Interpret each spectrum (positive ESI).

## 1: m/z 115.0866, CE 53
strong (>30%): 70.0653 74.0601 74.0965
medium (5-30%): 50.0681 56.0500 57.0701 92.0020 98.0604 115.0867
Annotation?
Composition C5H11N2O+; not identified further. (p = 0.98) The spectrum may be mixed. Eluted at 560 s.
Peaks: m/z 56.0500 C3H6N+ loss of C2H5NO; m/z 57.0701 C4H9+ loss of CH2N2O; m/z 70.0653 C4H8N+ loss of CH3NO; m/z 74.0601 C3H8NO+ loss of C2H3N; m/z 98.0604 C5H8NO+ loss of NH3; m/z 115.0867 C5H11N2O+ precursor

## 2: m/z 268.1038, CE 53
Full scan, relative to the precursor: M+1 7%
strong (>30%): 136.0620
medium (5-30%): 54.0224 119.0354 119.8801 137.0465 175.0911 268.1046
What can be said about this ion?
Likely Adenosine, Nc1ncnc2c1ncn2C1OC(CO)C(O)C1O (C10H13N5O4, [M+H]+). (p = 0.84). Eluted at 560 s.
Candidates for C10H13N5O4 [M+H]+, with the chance of each: Adenosine, Nc1ncnc2c1ncn2C1OC(CO)C(O)C1O, p=84%; not listed, p=16%
Peaks: m/z 119.0354 C5H3N4+; m/z 136.0620 C5H6N5+ protonated adenine; m/z 137.0465 C5H5N4O+; m/z 268.1046 C10H14N5O4+ precursor

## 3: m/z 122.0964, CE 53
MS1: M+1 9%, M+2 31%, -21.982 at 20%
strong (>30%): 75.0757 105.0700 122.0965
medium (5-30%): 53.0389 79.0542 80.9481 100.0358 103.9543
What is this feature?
Composition C8H12N+; not identified further. Eluted at 573 s.

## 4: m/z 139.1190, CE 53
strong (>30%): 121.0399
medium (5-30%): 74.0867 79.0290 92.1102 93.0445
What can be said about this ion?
Formula: undetermined. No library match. The spectrum may be mixed. Eluted at 576 s.

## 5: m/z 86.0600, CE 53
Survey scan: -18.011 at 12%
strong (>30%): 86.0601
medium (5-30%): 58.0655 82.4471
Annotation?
Composition C4H8NO+; not identified further. This scan alone may not settle the call. (p = 0.96). Eluted at 586 s.
Candidates for C4H7NO [M+H]+, with the chance of each: 1,3-dimethylaziridin-2-one, CC1C(=O)N1C, p=8%; 3-ethylaziridin-2-one, CCC1NC1=O, p=4%; not listed, p=88%
Peaks: m/z 58.0655 C3H8N+ loss of CO; m/z 86.0601 C4H8NO+ precursor

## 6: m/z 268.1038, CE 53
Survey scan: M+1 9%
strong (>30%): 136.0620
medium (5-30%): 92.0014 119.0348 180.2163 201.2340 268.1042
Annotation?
Likely formula C10H13N5O4 ([M+H]+, ion C10H14N5O4+). (p = 0.73). Eluted at 593 s.
Candidates for C10H13N5O4 [M+H]+, with the chance of each: Adenosine, Nc1ncnc2c1ncn2C1OC(CO)C(O)C1O, p=26%; 2-(hydroxymethyl)-5-(2-imino-1H-purin-9-yl)oxolane-3,4-diol, N=c1nc2c(c[nH]1)ncn2C1OC(CO)C(O)C1O, p=3%; not listed, p=71%
Peaks: m/z 92.0014 C4N2O+•; m/z 136.0620 C5H6N5+; m/z 268.1042 C10H14N5O4+ precursor

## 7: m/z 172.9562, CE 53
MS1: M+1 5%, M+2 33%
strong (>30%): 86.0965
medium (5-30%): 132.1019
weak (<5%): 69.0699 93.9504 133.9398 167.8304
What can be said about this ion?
Formula: undetermined. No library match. Eluted at 605 s.

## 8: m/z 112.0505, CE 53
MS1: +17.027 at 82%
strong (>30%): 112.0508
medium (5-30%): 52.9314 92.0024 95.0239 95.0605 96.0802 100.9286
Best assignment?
Likely formula C4H5N3O ([M+H]+, ion C4H6N3O+). Eluted at 605 s.

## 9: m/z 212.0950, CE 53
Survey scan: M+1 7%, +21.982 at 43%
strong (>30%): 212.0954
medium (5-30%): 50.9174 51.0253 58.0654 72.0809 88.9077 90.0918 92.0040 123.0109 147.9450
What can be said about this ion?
Composition C7H18NO4S+; not identified further. Class: Organic sulfonic acids and derivatives. This scan alone may not settle the call. (p = 0.98). Eluted at 609 s.
Candidates for C7H17NO4S [M+H]+, with the chance of each: C[N+](C)(CCO)CCCS(=O)(=O)[O-], p=30%; not listed, p=70%
Peaks: m/z 58.0654 C3H8N+; m/z 72.0809 C4H10N+; m/z 90.0918 C4H12NO+; m/z 123.0109 C3H7O3S+ loss of C4H11NO; m/z 212.0954 C7H18NO4S+ precursor

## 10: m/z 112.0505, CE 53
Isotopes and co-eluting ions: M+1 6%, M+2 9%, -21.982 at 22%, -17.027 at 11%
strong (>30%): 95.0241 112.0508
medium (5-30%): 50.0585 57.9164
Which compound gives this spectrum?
Likely formula C4H5N3O ([M+H]+, ion C4H6N3O+). (p = 0.80). Eluted at 628 s.
Candidates for C4H5N3O [M+H]+, with the chance of each: Cytosine, N=c1ccnc(O)[nH]1, p=26%; not listed, p=74%
Peaks: m/z 95.0241 C4H3N2O+ loss of NH3; m/z 112.0508 C4H6N3O+ precursor

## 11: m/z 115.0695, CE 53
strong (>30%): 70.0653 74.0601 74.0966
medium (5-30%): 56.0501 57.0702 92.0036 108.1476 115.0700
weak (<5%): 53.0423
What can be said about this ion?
Composition C4H8N3O+; not identified further. The selected precursor is its M+1 isotope peak. The spectrum may be mixed. Eluted at 628 s.

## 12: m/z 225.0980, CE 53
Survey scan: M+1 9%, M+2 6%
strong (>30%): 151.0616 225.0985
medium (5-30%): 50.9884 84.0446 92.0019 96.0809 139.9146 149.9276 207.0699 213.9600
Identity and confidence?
Tentative formulas, best first: C9H13N4O3+ (42% of fragment height). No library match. Eluted at 631 s.

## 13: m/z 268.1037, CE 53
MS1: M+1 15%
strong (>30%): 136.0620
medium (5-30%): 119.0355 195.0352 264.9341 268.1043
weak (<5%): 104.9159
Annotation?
Likely formula C10H13N5O4 ([M+H]+, ion C10H14N5O4+). (p = 0.73). Eluted at 637 s.
Candidates for C10H13N5O4 [M+H]+, with the chance of each: Adenosine, Nc1ncnc2c1ncn2C1OC(CO)C(O)C1O, p=26%; 2-(hydroxymethyl)-5-(2-imino-1H-purin-9-yl)oxolane-3,4-diol, N=c1nc2c(c[nH]1)ncn2C1OC(CO)C(O)C1O, p=4%; 4-(6-aminopurin-9-yl)-2-(hydroxymethyl)oxolane-3,4-diol, Nc1ncnc2c1ncn2C1(O)COC(CO)C1O, p=3%; not listed, p=67%
Peaks: m/z 119.0355 C5H3N4+; m/z 136.0620 C5H6N5+; m/z 268.1043 C10H14N5O4+ precursor

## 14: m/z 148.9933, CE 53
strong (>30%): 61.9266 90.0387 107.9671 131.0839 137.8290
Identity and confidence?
Likely inorganic or metal-containing ion. (p = 0.65). Eluted at 643 s.

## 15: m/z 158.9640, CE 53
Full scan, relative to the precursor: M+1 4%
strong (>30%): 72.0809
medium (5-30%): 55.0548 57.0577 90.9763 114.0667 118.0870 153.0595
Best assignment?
Formula: undetermined. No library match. Eluted at 644 s.

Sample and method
Acquired on: Thermo Q Exactive Orbitrap
Run type: blank
Dataset: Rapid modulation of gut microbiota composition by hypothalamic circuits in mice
